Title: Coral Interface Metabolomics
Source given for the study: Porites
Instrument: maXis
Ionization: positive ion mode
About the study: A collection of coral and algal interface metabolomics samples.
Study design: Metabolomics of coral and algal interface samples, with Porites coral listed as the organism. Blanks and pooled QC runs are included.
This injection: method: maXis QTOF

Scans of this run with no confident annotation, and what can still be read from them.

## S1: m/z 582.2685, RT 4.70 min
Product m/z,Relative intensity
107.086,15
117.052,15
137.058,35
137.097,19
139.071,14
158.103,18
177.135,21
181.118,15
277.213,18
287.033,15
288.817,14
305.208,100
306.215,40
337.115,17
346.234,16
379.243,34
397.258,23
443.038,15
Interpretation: Low-mass fragments fit 107.086 C8H11+.

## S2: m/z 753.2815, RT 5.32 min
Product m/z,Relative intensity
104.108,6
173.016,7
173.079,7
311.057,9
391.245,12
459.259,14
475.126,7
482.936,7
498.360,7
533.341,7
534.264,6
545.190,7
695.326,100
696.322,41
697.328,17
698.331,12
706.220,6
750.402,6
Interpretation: Low-mass fragments fit 104.108 C5H14NO+.

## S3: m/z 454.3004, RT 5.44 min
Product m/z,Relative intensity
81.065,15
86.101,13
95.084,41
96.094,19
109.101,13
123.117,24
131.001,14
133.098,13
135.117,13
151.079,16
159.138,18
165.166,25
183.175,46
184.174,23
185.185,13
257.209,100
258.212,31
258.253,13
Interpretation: Tentative composition C21H44NO9+. Some main peaks are unassigned, so the spectrum may be mixed.
